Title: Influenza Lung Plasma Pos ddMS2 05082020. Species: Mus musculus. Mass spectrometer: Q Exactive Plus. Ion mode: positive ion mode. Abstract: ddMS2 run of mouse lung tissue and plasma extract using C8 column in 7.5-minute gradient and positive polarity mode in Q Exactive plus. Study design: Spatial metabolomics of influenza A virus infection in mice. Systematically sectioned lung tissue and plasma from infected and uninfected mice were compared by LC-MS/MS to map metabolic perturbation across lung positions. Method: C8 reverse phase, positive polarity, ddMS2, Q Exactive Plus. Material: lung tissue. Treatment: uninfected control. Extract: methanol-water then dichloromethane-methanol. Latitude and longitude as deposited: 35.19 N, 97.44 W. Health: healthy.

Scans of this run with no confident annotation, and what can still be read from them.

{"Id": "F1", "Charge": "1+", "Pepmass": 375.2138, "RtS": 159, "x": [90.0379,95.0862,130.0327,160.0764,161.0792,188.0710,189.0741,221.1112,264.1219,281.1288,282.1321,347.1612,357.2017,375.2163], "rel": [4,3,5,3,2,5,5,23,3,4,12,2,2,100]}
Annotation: Ion formula C20H32NaO5+; adduct and structure open. This ion alone may not settle the call.

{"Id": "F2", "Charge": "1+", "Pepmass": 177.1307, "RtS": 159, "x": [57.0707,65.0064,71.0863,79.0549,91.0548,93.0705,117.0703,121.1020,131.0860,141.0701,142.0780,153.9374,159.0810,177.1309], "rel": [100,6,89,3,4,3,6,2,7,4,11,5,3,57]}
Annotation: Ion C9H21OS+, likely [M+H]+ of C9H20OS; structure open.

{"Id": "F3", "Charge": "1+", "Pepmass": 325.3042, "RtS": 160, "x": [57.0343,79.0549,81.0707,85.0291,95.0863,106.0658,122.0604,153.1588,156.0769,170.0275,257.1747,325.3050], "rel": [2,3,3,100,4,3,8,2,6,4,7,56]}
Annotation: By mass alone: 85.0291 C4H5O2+.

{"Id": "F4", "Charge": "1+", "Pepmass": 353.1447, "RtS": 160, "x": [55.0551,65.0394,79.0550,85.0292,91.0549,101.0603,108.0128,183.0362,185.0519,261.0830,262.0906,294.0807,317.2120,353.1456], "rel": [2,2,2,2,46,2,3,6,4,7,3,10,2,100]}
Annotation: Assigned ions: 261.0830 C18H14P+, 185.0519 C12H10P+, 183.0362 C12H8P+. Ion formula C25H22P+; adduct and structure open.

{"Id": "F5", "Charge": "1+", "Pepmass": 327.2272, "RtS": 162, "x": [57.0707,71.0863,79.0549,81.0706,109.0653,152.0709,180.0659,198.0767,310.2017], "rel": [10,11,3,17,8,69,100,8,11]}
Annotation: Precursor loses NH3 to 310.2017. Peaks explained: 310.2017 C17H28NO4+, 152.0709 C8H10NO2+, 109.0653 C7H9O+, 81.0706 C6H9+, 71.0863 C5H11+, 57.0707 C4H9+. Ion C17H31N2O4+, likely [M+NH4]+ of C17H27NO4; structure open.

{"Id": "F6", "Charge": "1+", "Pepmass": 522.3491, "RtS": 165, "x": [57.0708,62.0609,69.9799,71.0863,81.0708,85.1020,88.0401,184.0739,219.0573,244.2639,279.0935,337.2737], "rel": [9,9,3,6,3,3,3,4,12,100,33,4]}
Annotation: By mass alone: 71.0863 C5H11+, 62.0609 C2H8NO+, 57.0708 C4H9+.

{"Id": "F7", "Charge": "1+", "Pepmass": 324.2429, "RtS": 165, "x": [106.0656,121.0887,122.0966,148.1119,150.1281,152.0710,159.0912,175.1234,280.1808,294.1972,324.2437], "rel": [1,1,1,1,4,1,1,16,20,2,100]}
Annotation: Ion formula C21H30N3+; adduct and structure open. Likely class: Benzene and substituted derivatives.

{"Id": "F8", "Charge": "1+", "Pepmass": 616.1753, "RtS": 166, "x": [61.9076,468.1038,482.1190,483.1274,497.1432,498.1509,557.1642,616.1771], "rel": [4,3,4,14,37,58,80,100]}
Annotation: Formula candidates: C40H26NO6+, score 0.08.

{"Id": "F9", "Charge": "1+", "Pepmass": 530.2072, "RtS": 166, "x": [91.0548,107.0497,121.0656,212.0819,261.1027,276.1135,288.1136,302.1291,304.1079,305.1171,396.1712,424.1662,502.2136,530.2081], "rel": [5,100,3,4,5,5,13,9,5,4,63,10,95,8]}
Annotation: By mass alone: 107.0497 C7H7O+. Formula candidates: C33H28N3O4+, score 0.13.

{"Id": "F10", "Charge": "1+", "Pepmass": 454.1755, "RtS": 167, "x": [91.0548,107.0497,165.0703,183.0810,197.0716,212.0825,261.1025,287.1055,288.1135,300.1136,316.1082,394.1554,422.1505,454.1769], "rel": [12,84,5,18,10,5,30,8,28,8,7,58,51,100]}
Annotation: Ion C27H24N3O4+, likely [M+H]+ of C27H23N3O4; structure open.
Structure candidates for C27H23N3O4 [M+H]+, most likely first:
  COC1(Cc2ccc(O)cc2)N=C2C(Cc3ccccc3)=NC(c3ccc(O)cc3)=CN2C1=O (in silico) (20%)
  not listed (80%)

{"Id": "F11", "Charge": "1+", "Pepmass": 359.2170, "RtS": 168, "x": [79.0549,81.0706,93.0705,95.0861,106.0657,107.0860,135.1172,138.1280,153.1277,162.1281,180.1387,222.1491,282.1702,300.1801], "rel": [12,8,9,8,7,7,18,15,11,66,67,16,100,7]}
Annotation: Ion C17H31N2O6+, likely [M+NH4]+ of C17H27NO6; structure open.

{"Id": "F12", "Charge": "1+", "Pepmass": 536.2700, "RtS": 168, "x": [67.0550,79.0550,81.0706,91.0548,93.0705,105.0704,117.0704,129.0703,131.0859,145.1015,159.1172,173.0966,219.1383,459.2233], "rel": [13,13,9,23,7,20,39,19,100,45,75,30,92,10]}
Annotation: Ion C24H42NO12+, likely [M+NH4]+ of C24H38O12; structure open.

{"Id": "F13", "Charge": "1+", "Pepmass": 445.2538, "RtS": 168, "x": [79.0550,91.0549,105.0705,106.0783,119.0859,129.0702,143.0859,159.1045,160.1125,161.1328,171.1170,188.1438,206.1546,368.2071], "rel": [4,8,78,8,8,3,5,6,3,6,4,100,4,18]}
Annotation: By mass alone: 161.1328 C12H17+, 143.0859 C11H11+, 119.0859 C9H11+, 105.0705 C8H9+, 91.0549 C7H7+. Formula candidates: C21H37N2O8+, score 0.41.

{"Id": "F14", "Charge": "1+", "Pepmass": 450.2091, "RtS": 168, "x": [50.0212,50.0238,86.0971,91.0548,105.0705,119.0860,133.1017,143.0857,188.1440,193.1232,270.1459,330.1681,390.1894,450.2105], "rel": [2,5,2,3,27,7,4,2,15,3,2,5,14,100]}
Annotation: Precursor loses C2H4O2 to 390.1894. Formula candidates: C27H32NO3S+, score 0.57. Top candidate: [M+H]+ of C27H31NO3S. Under C27H32NO3S+: assigned ions: 390.1894 C25H28NOS+, 188.1440 C13H18N+, 105.0705 C8H9+.

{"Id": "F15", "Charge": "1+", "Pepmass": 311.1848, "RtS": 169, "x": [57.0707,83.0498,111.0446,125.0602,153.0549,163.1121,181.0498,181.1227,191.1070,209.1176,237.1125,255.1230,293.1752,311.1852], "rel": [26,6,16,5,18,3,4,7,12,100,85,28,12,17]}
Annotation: Precursor loses H2O to 293.1752, C4H8 to 255.1230. Ion C17H27O5+, likely [M+H]+ of C17H26O5; structure open.
